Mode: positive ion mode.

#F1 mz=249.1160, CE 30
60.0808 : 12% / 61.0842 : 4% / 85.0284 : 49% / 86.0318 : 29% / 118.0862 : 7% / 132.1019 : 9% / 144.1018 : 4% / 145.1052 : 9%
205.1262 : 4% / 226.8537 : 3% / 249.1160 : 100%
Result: [M+H]+ of C10H17NO6, probably Malonylcarnitine, C[N+](C)(C)CC(CC(=O)[O-])OC(=O)CC(=O)O. What was isolated is the M+1 isotope of that ion. Confidence 0.79.

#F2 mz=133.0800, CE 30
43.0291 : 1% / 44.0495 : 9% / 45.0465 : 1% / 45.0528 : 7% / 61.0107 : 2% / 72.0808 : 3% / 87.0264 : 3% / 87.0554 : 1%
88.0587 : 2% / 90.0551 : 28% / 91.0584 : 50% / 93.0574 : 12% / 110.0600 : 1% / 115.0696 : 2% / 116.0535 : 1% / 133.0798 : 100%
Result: Ion formula C4H10N3O2+; adduct and structure open. What was isolated is the M+1 isotope of that ion.

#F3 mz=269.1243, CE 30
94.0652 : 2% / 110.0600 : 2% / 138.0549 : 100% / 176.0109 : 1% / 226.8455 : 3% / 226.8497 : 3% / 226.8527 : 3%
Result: Tentative composition C11H17N4O4+. Confidence 0.59.
Fragment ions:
  138.0549: C7H8NO2+

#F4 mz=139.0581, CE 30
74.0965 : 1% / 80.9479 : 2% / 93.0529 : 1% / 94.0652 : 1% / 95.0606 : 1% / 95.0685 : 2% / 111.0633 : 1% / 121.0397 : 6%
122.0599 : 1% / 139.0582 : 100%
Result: Ion formula C7H8NO2+; adduct and structure open. What was isolated is the M+1 isotope of that ion.

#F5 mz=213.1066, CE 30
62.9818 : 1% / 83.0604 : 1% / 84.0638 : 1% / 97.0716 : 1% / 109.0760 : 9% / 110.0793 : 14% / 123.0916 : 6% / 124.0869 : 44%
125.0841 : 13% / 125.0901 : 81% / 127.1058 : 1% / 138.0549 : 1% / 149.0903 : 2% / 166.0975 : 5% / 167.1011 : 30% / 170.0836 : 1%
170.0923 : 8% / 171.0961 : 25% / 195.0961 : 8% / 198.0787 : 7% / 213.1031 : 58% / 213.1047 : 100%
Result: Tentative composition C9H14N3O3+. What was isolated is the M+1 isotope of that ion.

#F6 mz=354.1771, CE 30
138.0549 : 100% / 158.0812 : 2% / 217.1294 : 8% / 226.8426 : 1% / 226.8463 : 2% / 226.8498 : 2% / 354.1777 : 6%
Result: Tentative composition C15H24N5O5+. Confidence 0.68.
Fragment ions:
  138.0549: C7H8NO2+
  217.1294: C8H17N4O3+
  354.1777: precursor

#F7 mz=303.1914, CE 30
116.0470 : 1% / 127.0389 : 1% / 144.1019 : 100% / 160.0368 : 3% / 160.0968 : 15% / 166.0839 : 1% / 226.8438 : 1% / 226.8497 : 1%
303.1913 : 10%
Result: Tentative formulas, best first: C14H27N2O5+ 0.87. The first would be C14H26N2O5 as [M+H]+. If C14H27N2O5+: fragments: 160.0968 C7H14NO3+, 144.1019 C7H14NO2+. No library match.

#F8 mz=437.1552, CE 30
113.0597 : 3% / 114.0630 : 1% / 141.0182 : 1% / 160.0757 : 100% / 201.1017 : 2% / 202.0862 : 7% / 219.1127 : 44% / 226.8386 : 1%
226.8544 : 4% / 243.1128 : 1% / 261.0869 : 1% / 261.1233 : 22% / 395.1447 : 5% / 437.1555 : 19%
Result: Losses from the precursor: C6H8O6 to 261.1233. Tentative formulas, best first: C20H25N2O9+ 0.84. The first would be C20H24N2O9 as [M+H]+. If C20H25N2O9+: assigned ions: 395.1447 C18H23N2O8+, 261.1233 C14H17N2O3+, 219.1127 C12H15N2O2+, 202.0862 C12H12NO2+, 160.0757 C10H10NO+. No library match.

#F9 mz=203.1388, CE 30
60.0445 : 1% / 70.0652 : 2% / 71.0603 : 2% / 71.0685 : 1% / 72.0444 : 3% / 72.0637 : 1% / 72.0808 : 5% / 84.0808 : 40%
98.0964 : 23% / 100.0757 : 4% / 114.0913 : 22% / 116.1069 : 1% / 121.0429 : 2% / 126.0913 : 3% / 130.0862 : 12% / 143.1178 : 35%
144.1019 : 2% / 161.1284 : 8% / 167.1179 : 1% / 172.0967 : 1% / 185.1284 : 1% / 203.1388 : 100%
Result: [M+H]+ of C9H18N2O3, probably N2-acetyl,N6-methyllysine, CNCCCCC(NC(C)=O)C(=O)O. Confidence 0.73.
Fragment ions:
  70.0652: C4H8N+
  71.0603: C3H7N2+
  72.0444: C3H6NO+
  72.0808: C4H10N+
  84.0808: C5H10N+
  98.0964: C6H12N+
  100.0757: C5H10NO+
  114.0913: C6H12NO+
  126.0913: C7H12NO+
  130.0862: C6H12NO2+
  143.1178: C7H15N2O+
  144.1019: C7H14NO2+
  161.1284: C7H17N2O2+
  203.1388: precursor
Possible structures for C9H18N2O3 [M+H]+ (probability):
  N2-acetyl,N6-methyllysine, CNCCCCC(NC(C)=O)C(=O)O 0.73
  other 0.27

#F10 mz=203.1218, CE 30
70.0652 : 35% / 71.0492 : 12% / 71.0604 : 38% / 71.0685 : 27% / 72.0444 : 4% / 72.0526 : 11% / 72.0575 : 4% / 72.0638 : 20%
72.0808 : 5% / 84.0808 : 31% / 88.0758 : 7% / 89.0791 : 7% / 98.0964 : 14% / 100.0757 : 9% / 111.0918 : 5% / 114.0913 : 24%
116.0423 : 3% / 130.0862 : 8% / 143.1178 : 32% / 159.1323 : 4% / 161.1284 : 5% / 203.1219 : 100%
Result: Tentatively 2-Oxo-5-(3,3-dimethylguanidine-1-yl)pentanoic acid, CN(C)C(N)=NCCCC(=O)C(=O)O (C8H15N3O3, [M+H]+). Class: Carboxylic acids and derivatives. What was isolated is the M+1 isotope of that ion. Confidence 0.57.

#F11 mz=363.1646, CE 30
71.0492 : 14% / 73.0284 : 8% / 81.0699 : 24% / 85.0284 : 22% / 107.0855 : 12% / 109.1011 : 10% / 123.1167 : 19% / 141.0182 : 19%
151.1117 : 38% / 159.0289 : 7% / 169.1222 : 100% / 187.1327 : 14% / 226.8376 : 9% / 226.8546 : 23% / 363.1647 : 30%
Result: Tentative composition C16H27O9+. Confidence 0.85.
Fragment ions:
  71.0492: C4H7O+
  73.0284: C3H5O2+
  81.0699: C6H9+
  85.0284: C4H5O2+
  107.0855: C8H11+
  109.1011: C8H13+
  123.1167: C9H15+
  141.0182: C6H5O4+
  151.1117: C10H15O+
  159.0289: C6H7O5+
  169.1222: C10H17O2+
  187.1327: C10H19O3+
  363.1647: precursor

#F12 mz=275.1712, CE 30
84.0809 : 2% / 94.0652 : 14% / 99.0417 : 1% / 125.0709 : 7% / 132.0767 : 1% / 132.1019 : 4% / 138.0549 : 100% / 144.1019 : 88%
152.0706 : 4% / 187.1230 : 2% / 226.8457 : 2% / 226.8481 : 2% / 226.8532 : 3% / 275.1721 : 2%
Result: Fragments with one fitting formula: 144.1019 C7H14NO2+, 138.0549 C7H8NO2+, 125.0709 C6H9N2O+, 94.0652 C6H8N+. Formula: undetermined. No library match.

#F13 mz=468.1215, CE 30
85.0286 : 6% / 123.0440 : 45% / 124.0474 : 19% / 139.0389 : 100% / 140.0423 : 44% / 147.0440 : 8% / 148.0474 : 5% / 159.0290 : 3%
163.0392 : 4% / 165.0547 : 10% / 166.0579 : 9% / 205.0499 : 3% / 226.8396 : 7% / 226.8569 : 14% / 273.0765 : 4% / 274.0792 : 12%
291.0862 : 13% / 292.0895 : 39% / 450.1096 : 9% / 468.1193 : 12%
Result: Likely formula C21H22O12 ([M+H]+, ion C21H23O12+). What was isolated is the M+1 isotope of that ion. Confidence 0.88.

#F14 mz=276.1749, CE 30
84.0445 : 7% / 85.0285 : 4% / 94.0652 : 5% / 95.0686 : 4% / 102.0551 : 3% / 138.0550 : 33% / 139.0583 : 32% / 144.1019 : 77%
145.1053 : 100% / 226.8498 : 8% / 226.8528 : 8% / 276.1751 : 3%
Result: Fragments with one fitting formula: 144.1019 C7H14NO2+, 94.0652 C6H8N+, 84.0445 C4H6NO+. Formula: undetermined. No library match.

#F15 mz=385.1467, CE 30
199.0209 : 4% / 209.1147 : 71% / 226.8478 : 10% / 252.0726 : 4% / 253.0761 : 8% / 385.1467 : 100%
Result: Likely formula C16H26O9 ([M+Na]+, ion C16H26NaO9+). Confidence 0.73.
Fragment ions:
  199.0209: C6H8NaO6+
  209.1147: C10H18NaO3+
  385.1467: precursor
